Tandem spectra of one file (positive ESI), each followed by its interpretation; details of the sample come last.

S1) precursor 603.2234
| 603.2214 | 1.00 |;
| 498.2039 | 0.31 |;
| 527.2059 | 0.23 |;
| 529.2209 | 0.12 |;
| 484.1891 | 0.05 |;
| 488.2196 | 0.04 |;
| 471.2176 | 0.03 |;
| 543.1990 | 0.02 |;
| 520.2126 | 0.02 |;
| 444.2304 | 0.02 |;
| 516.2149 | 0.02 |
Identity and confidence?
Formula candidates: C34H35O10+, score 0.26. Mass differences fit C2H2O3 to 529.2209. tR 998 s.

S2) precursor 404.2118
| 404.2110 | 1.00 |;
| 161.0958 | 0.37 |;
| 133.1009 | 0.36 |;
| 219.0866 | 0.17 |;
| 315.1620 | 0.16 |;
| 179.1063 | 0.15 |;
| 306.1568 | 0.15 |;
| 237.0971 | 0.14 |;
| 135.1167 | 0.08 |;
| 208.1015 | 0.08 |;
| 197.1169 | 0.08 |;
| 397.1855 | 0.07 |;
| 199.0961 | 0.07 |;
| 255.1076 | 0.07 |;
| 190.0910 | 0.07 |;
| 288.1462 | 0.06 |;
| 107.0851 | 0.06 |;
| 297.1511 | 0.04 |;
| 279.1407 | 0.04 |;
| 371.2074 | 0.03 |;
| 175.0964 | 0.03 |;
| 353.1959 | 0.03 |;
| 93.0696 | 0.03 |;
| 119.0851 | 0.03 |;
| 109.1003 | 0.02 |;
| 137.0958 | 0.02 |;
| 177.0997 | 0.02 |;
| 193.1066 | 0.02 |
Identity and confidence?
Low-mass fragments fit 137.0958 C9H13O+, 135.1167 C10H15+, 119.0851 C9H11+, 109.1003 C8H13+, 107.0851 C8H11+, 93.0696 C7H9+. tR 321 s.

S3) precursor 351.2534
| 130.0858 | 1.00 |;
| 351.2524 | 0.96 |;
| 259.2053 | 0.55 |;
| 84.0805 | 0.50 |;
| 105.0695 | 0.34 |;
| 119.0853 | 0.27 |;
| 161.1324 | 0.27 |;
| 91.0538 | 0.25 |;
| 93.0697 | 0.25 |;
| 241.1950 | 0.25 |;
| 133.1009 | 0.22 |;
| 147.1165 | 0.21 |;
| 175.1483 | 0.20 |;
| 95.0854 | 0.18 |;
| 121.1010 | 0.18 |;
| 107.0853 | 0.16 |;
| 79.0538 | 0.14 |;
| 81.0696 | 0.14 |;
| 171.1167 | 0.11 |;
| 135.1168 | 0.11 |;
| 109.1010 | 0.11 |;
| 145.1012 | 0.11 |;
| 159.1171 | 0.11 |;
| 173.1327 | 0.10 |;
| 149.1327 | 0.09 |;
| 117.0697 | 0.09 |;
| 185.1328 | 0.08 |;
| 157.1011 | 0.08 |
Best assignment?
Low-mass fragments fit 161.1324 C12H17+, 130.0858 C6H12NO2+, 119.0853 C9H11+, 105.0695 C8H9+, 95.0854 C7H11+, 93.0697 C7H9+, 91.0538 C7H7+, 84.0805 C5H10N+. tR 709 s.

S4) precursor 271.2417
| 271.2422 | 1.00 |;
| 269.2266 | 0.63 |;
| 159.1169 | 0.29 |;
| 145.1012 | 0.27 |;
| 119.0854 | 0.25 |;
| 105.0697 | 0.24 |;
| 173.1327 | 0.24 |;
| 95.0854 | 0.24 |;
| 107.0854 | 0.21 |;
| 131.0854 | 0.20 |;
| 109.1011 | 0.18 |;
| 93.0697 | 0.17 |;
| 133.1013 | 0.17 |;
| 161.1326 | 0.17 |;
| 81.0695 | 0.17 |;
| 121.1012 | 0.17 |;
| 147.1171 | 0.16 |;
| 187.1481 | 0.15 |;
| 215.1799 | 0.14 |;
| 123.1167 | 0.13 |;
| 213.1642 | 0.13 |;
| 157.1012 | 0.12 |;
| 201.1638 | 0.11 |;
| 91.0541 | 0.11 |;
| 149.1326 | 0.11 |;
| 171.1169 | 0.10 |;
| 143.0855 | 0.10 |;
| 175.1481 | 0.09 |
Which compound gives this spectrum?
Main product ions: 173.1327 C13H17+, 119.0854 C9H11+, 109.1011 C8H13+, 107.0854 C8H11+, 105.0697 C8H9+, 95.0854 C7H11+. Composition C20H31+; not identified further. tR 891 s.

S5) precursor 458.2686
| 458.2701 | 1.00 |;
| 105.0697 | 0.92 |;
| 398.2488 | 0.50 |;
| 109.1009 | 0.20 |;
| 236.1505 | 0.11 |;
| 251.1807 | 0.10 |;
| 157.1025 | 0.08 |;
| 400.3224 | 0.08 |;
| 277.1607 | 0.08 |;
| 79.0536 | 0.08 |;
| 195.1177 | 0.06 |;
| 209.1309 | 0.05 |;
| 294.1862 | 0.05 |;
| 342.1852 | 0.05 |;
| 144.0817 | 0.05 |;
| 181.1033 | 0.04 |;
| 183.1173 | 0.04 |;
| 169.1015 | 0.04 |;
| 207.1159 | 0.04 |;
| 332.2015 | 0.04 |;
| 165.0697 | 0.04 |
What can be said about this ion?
Low-mass fragments fit 109.1009 C8H13+, 105.0697 C8H9+, 79.0536 C6H7+. tR 933 s.

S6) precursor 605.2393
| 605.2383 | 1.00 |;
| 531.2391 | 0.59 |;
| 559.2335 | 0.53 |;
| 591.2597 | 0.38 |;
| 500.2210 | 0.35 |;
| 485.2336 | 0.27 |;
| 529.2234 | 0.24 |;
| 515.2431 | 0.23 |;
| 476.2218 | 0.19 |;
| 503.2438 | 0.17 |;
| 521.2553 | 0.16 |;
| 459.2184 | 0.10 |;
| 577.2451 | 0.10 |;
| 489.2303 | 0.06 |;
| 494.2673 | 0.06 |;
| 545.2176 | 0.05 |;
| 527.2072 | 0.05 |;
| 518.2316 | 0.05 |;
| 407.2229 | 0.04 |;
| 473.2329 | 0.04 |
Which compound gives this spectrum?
Ion C35H33N4O6+, likely [M+H]+ of C35H32N4O6; structure open. Likely class: Tetrapyrroles and derivatives. A better scan would help confirm this. tR 975 s.
Chance of each structure for C35H32N4O6 [M+H]+: C=Cc1c(C)c2cc3nc(c4c5[nH]c(cc6nc(cc1[nH]2)C(C)=C6CC)c(C)c5C(=O)C4(O)C(=O)OC)C(C=CC(=O)O)=C3C, p=27% | not listed, p=73%

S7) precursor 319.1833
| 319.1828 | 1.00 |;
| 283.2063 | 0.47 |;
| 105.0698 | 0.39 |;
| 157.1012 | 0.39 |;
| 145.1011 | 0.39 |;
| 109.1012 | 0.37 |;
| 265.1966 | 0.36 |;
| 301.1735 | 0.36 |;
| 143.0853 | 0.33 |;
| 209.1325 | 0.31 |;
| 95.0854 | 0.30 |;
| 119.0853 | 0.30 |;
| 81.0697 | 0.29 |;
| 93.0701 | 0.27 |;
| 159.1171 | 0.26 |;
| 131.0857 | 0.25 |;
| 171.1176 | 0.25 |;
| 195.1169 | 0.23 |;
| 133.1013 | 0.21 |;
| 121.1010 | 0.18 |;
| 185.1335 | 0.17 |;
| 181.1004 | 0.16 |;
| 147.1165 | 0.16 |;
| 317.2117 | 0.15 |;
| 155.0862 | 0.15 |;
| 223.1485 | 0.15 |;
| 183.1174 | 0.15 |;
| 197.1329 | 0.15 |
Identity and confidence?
Mass differences fit H2O to 301.1735, HCl to 283.2063. Low-mass fragments fit 143.0853 C11H11+, 119.0853 C9H11+, 109.1012 C8H13+, 105.0698 C8H9+, 95.0854 C7H11+, 93.0701 C7H9+, 81.0697 C6H9+. tR 820 s.

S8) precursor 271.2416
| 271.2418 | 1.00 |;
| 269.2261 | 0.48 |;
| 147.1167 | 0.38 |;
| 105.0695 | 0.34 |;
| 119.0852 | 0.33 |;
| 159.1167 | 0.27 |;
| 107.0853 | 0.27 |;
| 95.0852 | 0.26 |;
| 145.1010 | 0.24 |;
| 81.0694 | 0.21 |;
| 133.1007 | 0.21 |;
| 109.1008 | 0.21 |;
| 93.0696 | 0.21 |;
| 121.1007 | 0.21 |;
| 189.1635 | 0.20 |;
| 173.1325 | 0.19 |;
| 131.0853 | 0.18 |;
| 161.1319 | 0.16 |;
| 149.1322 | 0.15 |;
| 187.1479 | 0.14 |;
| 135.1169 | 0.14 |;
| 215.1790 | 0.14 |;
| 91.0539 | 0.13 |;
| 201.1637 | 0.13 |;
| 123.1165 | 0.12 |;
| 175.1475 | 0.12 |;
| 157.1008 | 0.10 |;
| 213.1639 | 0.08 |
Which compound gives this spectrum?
Composition C20H31+; not identified further. tR 943 s.

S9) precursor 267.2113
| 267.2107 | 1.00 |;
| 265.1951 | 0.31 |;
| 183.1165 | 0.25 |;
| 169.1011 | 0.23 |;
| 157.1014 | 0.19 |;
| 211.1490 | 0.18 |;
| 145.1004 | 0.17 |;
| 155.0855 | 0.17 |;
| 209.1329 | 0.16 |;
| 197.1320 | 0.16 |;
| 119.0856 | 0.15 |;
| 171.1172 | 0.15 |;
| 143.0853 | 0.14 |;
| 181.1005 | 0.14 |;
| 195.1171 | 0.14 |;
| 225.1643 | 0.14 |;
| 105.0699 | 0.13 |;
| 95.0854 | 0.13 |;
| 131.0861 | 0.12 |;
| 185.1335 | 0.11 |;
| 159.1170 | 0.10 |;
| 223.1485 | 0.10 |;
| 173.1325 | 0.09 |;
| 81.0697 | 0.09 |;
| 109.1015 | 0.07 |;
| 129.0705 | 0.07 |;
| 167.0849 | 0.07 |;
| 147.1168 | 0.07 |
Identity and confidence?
Assigned ions: 209.1329 C16H17+, 197.1320 C15H17+, 155.0855 C12H11+. Composition C20H27+; not identified further. tR 747 s.

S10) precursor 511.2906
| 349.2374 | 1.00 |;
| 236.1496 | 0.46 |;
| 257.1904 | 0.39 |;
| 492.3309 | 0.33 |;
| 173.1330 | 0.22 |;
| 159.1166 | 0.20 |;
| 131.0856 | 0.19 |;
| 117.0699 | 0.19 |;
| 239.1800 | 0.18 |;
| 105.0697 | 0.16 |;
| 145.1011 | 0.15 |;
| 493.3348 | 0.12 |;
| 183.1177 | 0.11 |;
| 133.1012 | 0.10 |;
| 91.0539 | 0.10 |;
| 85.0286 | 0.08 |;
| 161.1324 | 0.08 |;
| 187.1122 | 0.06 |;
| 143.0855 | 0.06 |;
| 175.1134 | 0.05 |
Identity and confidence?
Mass differences fit C6H10O5 to 349.2374. Low-mass fragments fit 161.1324 C12H17+, 143.0855 C11H11+, 117.0699 C9H9+, 105.0697 C8H9+, 91.0539 C7H7+, 85.0286 C4H5O2+. tR 587 s.

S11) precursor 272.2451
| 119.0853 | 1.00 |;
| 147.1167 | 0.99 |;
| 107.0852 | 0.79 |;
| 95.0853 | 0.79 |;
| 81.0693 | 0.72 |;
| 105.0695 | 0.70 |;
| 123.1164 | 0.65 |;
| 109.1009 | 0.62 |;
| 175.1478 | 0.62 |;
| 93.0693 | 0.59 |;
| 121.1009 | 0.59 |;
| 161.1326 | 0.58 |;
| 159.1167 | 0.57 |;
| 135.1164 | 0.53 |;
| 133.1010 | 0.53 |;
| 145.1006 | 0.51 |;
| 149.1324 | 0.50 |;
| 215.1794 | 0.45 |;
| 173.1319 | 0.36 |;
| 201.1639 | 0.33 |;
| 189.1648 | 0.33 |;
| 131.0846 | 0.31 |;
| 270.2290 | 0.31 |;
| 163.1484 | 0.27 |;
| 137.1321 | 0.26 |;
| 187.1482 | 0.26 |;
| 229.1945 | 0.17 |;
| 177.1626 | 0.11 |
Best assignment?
Unknown. tR 924 s.

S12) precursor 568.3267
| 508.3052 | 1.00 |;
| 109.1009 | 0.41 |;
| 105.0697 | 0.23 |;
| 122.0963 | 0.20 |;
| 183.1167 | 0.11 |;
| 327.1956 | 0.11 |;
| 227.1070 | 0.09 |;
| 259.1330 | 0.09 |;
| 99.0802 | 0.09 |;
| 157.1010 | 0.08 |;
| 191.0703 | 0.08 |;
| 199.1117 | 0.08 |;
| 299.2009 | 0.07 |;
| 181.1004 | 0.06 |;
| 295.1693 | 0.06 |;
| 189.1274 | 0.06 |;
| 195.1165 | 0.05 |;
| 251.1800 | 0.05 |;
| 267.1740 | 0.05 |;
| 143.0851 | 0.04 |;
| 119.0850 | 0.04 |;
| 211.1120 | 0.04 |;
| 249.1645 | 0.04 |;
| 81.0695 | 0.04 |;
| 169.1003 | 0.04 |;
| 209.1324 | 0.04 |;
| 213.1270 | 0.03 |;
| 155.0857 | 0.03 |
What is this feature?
Fragments: 508.3052 C31H42NO5+, 109.1009 C8H13+. Tentative composition C33H46NO7+. tR 892 s.

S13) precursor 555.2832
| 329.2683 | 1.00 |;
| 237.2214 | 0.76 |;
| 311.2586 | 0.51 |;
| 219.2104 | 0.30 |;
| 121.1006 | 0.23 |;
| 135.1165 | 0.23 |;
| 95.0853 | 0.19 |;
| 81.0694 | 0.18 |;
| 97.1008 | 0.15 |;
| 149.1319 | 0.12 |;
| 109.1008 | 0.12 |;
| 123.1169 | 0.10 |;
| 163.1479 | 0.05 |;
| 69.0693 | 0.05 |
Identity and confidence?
Ion C25H47O11S+, likely [M+H]+ of C25H46O11S; structure open. Likely class: Glycerolipids. tR 617 s.

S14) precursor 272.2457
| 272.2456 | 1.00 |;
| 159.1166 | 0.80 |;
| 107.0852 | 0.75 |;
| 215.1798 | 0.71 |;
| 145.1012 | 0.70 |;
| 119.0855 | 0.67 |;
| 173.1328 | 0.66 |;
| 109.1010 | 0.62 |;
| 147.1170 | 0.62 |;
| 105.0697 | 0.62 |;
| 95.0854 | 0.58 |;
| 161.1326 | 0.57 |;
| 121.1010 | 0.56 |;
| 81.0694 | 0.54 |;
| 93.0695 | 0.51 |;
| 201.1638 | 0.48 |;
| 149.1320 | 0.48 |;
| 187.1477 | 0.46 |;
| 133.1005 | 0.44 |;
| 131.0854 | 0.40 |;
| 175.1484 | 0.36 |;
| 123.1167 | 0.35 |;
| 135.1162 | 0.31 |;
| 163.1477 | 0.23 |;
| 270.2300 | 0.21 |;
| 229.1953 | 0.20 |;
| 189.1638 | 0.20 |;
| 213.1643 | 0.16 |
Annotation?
No annotation. tR 842 s.

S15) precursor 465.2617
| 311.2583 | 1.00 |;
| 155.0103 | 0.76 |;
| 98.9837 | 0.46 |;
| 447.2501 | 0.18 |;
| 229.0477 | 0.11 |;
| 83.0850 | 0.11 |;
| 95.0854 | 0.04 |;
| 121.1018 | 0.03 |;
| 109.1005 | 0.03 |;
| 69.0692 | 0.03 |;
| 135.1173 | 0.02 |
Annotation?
Peaks explained: 311.2583 C19H35O3+, 155.0103 C3H8O5P+, 98.9837 H4O4P+. A weak lead: LPG 16:1, C22H43O9P, [M+H-H2O]+. tR 673 s.

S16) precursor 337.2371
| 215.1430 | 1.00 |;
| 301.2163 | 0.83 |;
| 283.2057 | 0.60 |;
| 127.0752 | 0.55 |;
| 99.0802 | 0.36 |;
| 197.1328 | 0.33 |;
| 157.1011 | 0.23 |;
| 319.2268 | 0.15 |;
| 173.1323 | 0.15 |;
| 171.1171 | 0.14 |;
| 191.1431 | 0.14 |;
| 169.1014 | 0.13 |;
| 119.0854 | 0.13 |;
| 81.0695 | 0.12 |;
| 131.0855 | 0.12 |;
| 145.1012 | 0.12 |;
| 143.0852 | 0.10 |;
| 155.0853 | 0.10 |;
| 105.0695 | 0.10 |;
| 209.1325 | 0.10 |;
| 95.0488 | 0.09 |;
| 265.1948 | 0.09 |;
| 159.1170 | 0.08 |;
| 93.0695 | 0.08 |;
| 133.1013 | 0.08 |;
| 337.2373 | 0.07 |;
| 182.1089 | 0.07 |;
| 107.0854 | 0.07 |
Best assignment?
Fragment formulas: 301.2163 C20H29O2+, 283.2057 C20H27O+, 127.0752 C7H11O2+, 99.0802 C6H11O+. Composition C20H33O4+; not identified further. tR 605 s.

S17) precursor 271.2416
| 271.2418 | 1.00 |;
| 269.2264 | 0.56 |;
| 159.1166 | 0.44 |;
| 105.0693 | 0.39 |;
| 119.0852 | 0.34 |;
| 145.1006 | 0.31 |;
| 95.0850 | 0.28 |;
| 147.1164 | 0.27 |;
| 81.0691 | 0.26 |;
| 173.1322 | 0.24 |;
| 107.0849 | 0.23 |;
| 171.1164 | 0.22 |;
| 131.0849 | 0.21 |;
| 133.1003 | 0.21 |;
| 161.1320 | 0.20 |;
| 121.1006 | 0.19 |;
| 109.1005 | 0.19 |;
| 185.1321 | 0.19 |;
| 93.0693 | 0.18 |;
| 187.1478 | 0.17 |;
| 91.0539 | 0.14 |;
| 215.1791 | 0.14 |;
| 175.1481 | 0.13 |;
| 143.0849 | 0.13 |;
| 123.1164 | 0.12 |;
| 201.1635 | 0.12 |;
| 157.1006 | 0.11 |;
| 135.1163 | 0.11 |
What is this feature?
Fragments: 173.1322 C13H17+, 119.0852 C9H11+, 107.0849 C8H11+, 105.0693 C8H9+, 95.0850 C7H11+, 81.0691 C6H9+. Composition C20H31+; not identified further. tR 971 s.

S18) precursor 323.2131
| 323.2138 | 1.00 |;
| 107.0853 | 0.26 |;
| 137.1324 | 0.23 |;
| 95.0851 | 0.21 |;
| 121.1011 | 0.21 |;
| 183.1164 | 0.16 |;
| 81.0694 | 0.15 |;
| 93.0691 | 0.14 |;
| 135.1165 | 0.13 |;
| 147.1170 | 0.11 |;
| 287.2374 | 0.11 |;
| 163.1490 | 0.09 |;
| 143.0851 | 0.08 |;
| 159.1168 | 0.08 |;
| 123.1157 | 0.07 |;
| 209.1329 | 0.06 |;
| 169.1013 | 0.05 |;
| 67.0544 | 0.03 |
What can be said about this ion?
Formula candidates: C20H32ClO+, score 0.25. Low-mass fragments fit 143.0851 C11H11+, 137.1324 C10H17+, 135.1165 C10H15+, 107.0853 C8H11+, 95.0851 C7H11+, 93.0691 C7H9+, 81.0694 C6H9+, 67.0544 C5H7+. tR 941 s.

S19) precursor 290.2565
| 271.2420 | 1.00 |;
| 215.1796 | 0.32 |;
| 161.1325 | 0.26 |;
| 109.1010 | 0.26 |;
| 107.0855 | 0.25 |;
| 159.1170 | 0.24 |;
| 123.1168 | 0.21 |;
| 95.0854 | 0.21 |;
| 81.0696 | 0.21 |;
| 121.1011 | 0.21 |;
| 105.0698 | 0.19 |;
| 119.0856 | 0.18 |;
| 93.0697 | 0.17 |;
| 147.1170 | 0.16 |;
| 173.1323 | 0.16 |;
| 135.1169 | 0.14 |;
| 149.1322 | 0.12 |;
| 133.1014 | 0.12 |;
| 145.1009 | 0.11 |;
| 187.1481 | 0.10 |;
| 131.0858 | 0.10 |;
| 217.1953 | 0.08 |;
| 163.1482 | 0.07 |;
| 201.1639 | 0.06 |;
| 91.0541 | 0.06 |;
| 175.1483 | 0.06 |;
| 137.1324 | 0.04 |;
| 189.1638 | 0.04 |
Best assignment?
Low-mass fragments fit 123.1168 C9H15+, 109.1010 C8H13+, 95.0854 C7H11+, 81.0696 C6H9+. tR 836 s.

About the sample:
Source: Dictyota menstrualis
Acquired on: impact II
Preparation in this study: Organic extracts (MeOH; BuOH and EtOAc fractions of Dichothrix) analyzed by LC-MS/MS on a Bruker impact II.
Data set: Sea Urchin Feeding studies
Accession: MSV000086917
